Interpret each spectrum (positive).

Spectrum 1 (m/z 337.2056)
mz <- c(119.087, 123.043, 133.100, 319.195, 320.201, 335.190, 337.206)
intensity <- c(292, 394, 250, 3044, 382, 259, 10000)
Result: Mass differences fit H2O to 319.195. Candidate ion formulas, none certain: C17H29N4OS+, score 0.10. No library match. tR 6.9 min.

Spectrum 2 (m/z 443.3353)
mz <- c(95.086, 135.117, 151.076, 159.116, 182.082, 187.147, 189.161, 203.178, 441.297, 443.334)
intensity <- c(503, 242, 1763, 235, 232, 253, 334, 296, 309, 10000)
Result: Small ions: 151.076 C9H11O2+, 135.117 C10H15+, 95.086 C7H11+. Candidate ion formulas, none certain: C25H47O6+, score 0.15. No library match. tR 7.9 min.

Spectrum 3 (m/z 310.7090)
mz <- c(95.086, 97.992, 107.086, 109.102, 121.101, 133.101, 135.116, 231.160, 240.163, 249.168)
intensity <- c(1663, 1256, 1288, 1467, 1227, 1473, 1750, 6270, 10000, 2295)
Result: Small ions: 109.102 C8H13+. No formula scored well. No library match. tR 7.5 min.

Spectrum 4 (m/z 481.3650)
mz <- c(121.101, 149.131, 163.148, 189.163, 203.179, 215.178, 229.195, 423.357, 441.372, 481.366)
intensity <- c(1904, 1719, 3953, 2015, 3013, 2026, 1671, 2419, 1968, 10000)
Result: C30H50NaO3+; most likely C30H50O3 as [M+Na]+. No structure assigned. tR 7.5 min.
Peak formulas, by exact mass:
481.366 precursor
229.195 C17H25+
163.148 C12H19+
121.101 C9H13+

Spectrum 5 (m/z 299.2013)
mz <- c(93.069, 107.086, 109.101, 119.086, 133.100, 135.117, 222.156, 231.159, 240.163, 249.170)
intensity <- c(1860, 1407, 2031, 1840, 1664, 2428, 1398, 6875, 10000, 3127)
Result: Small ions: 135.117 C10H15+, 119.086 C9H11+, 109.101 C8H13+, 107.086 C8H11+. No formula scored well. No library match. tR 7.4 min.

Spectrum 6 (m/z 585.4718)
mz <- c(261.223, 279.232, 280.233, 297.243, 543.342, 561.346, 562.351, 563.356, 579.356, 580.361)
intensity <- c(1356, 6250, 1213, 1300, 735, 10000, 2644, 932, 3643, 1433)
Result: Best ion formula, uncertain: C34H65O7+. A better scan would help confirm this. Some main peaks are unassigned, so the spectrum may be mixed. tR 7.5 min.

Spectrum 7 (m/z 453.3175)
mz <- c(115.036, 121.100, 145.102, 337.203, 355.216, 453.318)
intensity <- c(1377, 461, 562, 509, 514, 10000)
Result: C24H46NaO6+; most likely C24H46O6 as [M+Na]+. No structure assigned. A better scan would help confirm this. tR 7.0 min.
Peak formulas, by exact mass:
453.318 precursor
145.102 C11H13+
115.036 C3H8NaO3+

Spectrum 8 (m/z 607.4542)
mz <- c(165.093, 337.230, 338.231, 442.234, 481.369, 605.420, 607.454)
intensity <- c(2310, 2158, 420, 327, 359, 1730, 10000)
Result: The ion is C34H64NaO7+. A better scan would help confirm this. tR 7.5 min.

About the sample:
Species: Mus musculus
Instrument: maXis
Study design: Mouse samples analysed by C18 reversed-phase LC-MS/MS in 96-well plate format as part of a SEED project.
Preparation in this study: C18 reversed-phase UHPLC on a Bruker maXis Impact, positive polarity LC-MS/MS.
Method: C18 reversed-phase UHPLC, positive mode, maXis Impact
Dataset: SEED - select analysis files
Repository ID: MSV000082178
